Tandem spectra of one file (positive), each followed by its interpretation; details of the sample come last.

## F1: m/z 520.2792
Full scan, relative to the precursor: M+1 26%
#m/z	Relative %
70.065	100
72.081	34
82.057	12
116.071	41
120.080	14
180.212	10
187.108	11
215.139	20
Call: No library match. No confident formula. Low-mass fragments fit 120.080 C8H10N+, 116.071 C5H10NO2+, 72.081 C4H10N+, 70.065 C4H8N+. Elutes at 6.1 min. Collision energy 50.

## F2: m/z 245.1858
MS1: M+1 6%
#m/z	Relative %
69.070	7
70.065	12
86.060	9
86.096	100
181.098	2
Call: [M+H]+ of C12H24N2O3; a weak lead is H-Leu-Ile-OH, CCC(C)C(NC(=O)C(N)CC(C)C)C(=O)O or something close to it. Class: Carboxylic acids and derivatives. Elutes at 6.0 min. Collision energy 50.
Peak formulas, by exact mass: 69.070 C5H9+ (C7H16N2O3 lost); 70.065 C4H8N+ (C8H17NO3 lost); 86.060 C4H8NO+ (C8H17NO2 lost); 86.096 C5H12N+ (C7H13NO3 lost)

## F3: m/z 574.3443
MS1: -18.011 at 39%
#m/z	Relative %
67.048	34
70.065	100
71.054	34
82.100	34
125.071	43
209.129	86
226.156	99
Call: The ion is C26H48N5O9+. A better scan would help confirm this. Elutes at 6.0 min. Collision energy 50.
Peak formulas, by exact mass: 70.065 C4H8N+; 125.071 C6H9N2O+; 209.129 C11H17N2O2+

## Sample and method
Sample origin: Escherichia coli
Instrument: Thermo Orbitrap Exploris 240
Sample metadata: material: culture supernatant; strain: clinical isolate; treatment: untreated growth control; time: 2 h; timepoint: 2h; sample source: E coli bacteria medium supernatant
Project: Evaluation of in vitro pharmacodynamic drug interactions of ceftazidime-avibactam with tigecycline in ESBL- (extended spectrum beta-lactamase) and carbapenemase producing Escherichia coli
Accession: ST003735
